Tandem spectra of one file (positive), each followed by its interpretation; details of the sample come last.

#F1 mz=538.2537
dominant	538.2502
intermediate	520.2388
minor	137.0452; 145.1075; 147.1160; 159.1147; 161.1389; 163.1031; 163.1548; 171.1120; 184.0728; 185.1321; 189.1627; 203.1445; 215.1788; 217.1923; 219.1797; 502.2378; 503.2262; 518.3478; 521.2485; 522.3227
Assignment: Fragments with one fitting formula: 163.1548 C6H19N4O+, 161.1389 C6H17N4O+, 145.1075 C5H13N4O+. No confident formula. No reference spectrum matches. Retention time: 4.6 min.

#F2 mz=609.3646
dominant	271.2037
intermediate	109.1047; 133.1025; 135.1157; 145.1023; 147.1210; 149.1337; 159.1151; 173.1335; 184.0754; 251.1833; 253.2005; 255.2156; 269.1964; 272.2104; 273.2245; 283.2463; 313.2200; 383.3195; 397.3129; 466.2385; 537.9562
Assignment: Fragments with one fitting formula: 173.1335 C13H17+, 149.1337 C11H17+, 145.1023 C11H13+. No confident formula. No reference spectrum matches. Retention time: 5.4 min.

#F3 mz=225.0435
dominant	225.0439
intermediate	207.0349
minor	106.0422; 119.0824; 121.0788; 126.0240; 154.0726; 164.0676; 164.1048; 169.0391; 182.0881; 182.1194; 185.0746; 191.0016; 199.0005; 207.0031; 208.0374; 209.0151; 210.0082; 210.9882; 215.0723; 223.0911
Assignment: Precursor loses H2O to 207.0349. Tentative formulas, best first: C9H15Cl2O2+ 0.17; C8H9N4O2S+ 0.09. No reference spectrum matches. Retention time: 3.5 min.

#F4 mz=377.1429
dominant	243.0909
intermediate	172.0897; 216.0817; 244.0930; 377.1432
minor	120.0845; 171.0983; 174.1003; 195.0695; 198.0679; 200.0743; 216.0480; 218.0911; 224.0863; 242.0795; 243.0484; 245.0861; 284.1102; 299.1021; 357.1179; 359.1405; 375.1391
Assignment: Tentatively Riboflavin, Cc1cc2nc3c(=O)[nH]c(=O)nc-3n(CC(O)C(O)C(O)CO)c2cc1C (C17H20N4O6, [M+H]+). Class: Pteridines and derivatives. Estimated probability 0.58. Retention time: 2.8 min.
Candidates for C17H20N4O6 [M+H]+, with the chance of each: 0.58 Riboflavin, Cc1cc2nc3c(=O)[nH]c(=O)nc-3n(CC(O)C(O)C(O)CO)c2cc1C | 0.19 Cc1ccc2c(nc3c(=O)[nH]c(=O)nc-3n2CC(O)C(O)C(O)CO)c1C | 0.23 not listed
Peaks: 216.0817 = C16H10N+ | 243.0909 = C14H13NO3+• | 299.1021 = C16H15N2O4+

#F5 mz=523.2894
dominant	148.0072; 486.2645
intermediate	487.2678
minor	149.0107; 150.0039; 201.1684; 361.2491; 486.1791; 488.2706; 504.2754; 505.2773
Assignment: Likely Taurochenodeoxycholic acid, CC(CCC(=O)NCCS(=O)(=O)O)C1CCC2C3C(O)CC4CC(O)CCC4(C)C3CCC12C or a close isomer (C26H45NO6S, [M+Na]+). Class: Steroids and steroid derivatives. What was isolated is the M+1 isotope of that ion. Estimated probability 0.84. Retention time: 4.7 min.

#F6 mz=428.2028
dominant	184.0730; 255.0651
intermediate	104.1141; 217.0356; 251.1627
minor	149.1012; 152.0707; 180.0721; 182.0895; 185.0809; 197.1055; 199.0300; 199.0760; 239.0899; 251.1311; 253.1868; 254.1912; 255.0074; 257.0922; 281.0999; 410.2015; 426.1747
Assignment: Ion formula C17H35NO9P+; adduct and structure open. This scan alone may not settle the call. Retention time: 2.9 min.

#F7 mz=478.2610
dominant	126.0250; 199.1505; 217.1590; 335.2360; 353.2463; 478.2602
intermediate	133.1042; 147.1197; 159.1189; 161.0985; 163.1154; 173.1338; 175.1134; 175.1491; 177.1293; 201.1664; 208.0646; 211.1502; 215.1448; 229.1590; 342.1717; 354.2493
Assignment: Likely formula C26H39NO5S ([M+H]+, ion C26H40NO5S+). Class: Steroids and steroid derivatives. Estimated probability 0.90. Retention time: 4.8 min.
Candidates, with the chance of each: 0.17 CC(CCC(=O)NCCS(=O)(=O)O)C1CCC2C3C=CC4=CC(=O)CCC4(C)C3CCC12C as [M+H]+ (in silico) | 0.06 CC(CCC(=O)NCCS(=O)(=O)O)C1CCC2C3C(O)CC4=CC(=O)CCC4(C)C3CCC12C as [M+H-H2O]+ | 0.77 not listed
Peaks: 133.1042 = C7H17S+ | 147.1197 = C8H19S+ | 163.1154 = C8H19OS+ | 173.1338 = C13H17+ | 175.1491 = C13H19+ | 199.1505 = C12H23S+ | 201.1664 = C12H25S+ | 208.0646 = C7H14NO4S+ | 217.1590 = C15H21O+ | 229.1590 = C16H21O+ | 335.2360 = C24H31O+ | 353.2463 = C24H33O2+ | 478.2602 = C26H40NO5S+ precursor

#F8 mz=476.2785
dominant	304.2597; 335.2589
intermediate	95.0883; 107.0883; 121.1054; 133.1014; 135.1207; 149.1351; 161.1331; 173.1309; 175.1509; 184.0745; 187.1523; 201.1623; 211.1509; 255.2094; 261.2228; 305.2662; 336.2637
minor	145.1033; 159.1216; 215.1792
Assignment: Ion formula C23H43NO7P+; adduct and structure open. Class: Glycerophospholipids. This scan alone may not settle the call. Estimated probability 0.94. Retention time: 5.5 min.
Peaks: 133.1014 = C10H13+ | 161.1331 = C12H17+ | 184.0745 = C5H15NO4P+ | 215.1792 = C16H23+ | 255.2094 = C19H27+ | 261.2228 = C18H29O+ | 335.2589 = C21H35O3+

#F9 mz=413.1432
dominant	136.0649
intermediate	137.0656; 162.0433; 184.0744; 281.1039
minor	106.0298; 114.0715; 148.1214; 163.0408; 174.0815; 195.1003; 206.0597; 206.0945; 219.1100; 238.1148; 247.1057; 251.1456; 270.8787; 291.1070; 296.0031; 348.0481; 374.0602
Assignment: Reads as metal adduct ion. Estimated probability 0.58. Retention time: 2.3 min.

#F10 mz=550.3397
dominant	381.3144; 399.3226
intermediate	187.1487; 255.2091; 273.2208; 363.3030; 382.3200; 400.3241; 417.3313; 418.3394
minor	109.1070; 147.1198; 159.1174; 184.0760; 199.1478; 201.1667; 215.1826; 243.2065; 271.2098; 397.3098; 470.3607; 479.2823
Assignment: Ion formula C27H52NO8S+; adduct and structure open. Retention time: 4.8 min.

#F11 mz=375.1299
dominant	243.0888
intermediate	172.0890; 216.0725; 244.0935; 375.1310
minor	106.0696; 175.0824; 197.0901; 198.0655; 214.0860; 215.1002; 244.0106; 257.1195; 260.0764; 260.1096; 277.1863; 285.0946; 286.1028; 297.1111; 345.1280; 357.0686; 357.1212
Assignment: Tentative composition C17H19N4O6+. Estimated probability 0.59. Retention time: 2.9 min.
Candidates for C17H18N4O6 [M+H]+, with the chance of each: 0.16 Vitamin B2 aldehyde, Cc1cc2nc3c(=O)[nH]c(=O)nc-3n(CC(O)C(O)C(O)C=O)c2cc1C | 0.13 1-(a-ribofuranosyl)-lumichrome, Cc1cc2nc3c(=O)[nH]c(=O)n(C4OC(CO)C(O)C4O)c3nc2cc1C | 0.03 Cc1cc2nc3c(=O)n(C4OC(CO)C(O)C4O)c(=O)nc-3[nH]c2cc1C (in silico) | 0.68 not listed
Peaks: 172.0890 = C12H12O+• | 175.0824 = C5H11N4O3+ | 198.0655 = C11H8N3O+ | 214.0860 = C13H12NO2+ | 243.0888 = C12H11N4O2+ | 357.1212 = C17H17N4O5+ | 375.1310 = C17H19N4O6+ precursor

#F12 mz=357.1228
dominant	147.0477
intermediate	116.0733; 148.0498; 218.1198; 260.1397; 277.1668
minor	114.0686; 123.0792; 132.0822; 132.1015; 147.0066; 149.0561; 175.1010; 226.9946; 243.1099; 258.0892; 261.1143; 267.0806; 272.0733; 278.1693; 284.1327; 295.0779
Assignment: Tentative composition C14H21N4O5S+. Estimated probability 0.56. Retention time: 2.4 min.
Peaks: 132.1015 = C6H14NO2+ | 147.0477 = C6H11O2S+ | 175.1010 = C6H15N4S+ | 243.1099 = C9H15N4O4+ | 258.0892 = C13H12N3O3+ | 260.1397 = C14H18N3O2+ | 267.0806 = C12H15N2O3S+ | 277.1668 = C14H21N4O2+

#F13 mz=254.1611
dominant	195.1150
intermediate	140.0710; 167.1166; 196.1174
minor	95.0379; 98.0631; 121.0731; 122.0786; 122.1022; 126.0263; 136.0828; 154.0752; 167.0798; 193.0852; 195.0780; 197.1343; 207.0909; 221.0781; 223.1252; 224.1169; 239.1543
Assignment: Tentative composition C11H20N5O2+. This scan alone may not settle the call. Much of the strong signal is not assigned to this ion. Retention time: 1.1 min.

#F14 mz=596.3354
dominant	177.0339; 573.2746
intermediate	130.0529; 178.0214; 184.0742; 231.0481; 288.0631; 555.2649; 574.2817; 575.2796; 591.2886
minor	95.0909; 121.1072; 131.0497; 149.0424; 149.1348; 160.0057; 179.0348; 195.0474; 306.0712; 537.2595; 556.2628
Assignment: Likely formula C30H49N3O7S ([M+H]+, ion C30H50N3O7S+). This scan alone may not settle the call. Estimated probability 0.81. Retention time: 5.4 min.
Candidates for C30H49N3O7S [M+H]+, with the chance of each: 0.17 CC(C)=CCCC(C)=CCCC(C)=CCCC(C)=CCS(=O)CC(NC(=O)CCC(N)C(=O)O)C(=O)NCC(=O)O (in silico) | 0.83 not listed
Peaks: 130.0529 = C8H6N2+• | 131.0497 = C9H7O+ | 149.0424 = C9H9S+ | 160.0057 = C5H6NO3S+ | 179.0348 = C9H7O4+ | 184.0742 = C4H14N3O3S+ | 195.0474 = C10H11O2S+ | 231.0481 = C13H11O2S+

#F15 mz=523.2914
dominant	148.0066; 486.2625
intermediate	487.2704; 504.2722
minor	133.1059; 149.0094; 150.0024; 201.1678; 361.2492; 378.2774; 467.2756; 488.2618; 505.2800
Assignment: Likely Taurochenodeoxycholic acid, CC(CCC(=O)NCCS(=O)(=O)O)C1CCC2C3C(O)CC4CC(O)CCC4(C)C3CCC12C or a close isomer (C26H45NO6S, [M+Na]+). Class: Steroids and steroid derivatives. What was isolated is the M+1 isotope of that ion. Estimated probability 0.82. Retention time: 4.7 min.

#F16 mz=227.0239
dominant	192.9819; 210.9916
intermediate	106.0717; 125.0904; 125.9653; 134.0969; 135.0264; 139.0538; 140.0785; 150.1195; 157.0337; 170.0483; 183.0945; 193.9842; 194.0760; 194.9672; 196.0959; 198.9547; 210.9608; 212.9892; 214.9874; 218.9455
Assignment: Reads as inorganic or metal-containing ion. This scan alone may not settle the call. Estimated probability 0.78. Retention time: 2.4 min.

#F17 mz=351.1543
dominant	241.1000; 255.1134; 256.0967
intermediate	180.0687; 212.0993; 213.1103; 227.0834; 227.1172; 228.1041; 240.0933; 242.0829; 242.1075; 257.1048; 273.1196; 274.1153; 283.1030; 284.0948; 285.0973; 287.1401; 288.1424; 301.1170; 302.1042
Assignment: Tentative composition C17H23N2O6+. Estimated probability 0.54. Retention time: 3.3 min.
Peaks: 180.0687 = C12H8N2+• | 227.1172 = C14H15N2O+ | 242.0829 = C14H12NO3+ | 255.1134 = C15H15N2O2+ | 256.0967 = C15H14NO3+ | 257.1048 = C15H15NO3+• | 273.1196 = C12H19NO6+• | 274.1153 = C11H18N2O6+• | 287.1401 = C16H19N2O3+ | 301.1170 = C16H17N2O4+ | 302.1042 = C16H16NO5+

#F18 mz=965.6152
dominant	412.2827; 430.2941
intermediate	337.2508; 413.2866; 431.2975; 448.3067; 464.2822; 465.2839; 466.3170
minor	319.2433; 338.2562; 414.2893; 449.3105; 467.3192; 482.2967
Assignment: Tentative composition C54H93O10S2+. This ion alone may not settle the call. Estimated probability 0.74. Retention time: 4.6 min.
Peaks: 319.2433 = C24H31+

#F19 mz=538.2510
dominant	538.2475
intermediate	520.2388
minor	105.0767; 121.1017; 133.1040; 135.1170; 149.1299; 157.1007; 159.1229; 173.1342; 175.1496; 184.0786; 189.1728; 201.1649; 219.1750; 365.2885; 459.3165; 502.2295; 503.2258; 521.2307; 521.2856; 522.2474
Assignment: Precursor loses 2 H2O to 502.2295. Fragments with one fitting formula: 157.1007 C12H13+, 135.1170 C10H15+, 121.1017 C9H13+. No confident formula. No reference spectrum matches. Retention time: 4.5 min.

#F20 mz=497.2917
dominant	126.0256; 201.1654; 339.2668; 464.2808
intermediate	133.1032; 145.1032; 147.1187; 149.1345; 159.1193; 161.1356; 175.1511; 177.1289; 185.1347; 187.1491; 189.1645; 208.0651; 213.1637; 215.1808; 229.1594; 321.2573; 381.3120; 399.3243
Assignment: Ion formula C27H45O6S+; adduct and structure open. This scan alone may not settle the call. Retention time: 4.8 min.

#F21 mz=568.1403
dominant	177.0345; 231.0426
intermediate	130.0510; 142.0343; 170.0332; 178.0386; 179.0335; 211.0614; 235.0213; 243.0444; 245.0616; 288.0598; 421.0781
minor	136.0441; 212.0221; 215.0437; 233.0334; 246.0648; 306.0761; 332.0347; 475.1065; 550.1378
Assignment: Fragments with one fitting formula: 130.0510 C5H8NO3+. Tentative formulas, best first: C26H27NNaO12+ 0.11. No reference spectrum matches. Retention time: 0.6 min.

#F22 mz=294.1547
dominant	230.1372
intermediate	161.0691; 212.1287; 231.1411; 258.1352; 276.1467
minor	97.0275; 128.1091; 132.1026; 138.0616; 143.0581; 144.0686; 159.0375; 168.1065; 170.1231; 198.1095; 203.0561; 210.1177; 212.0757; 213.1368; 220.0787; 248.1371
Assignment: Ion formula C12H24NO7+; adduct and structure open. This scan alone may not settle the call. Retention time: 0.4 min.

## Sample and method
Source given for the study: animalia
MS platform: maXis
Preparation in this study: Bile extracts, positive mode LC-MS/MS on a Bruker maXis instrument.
Method: positive mode LC-MS/MS, maXis
Material: bile
Data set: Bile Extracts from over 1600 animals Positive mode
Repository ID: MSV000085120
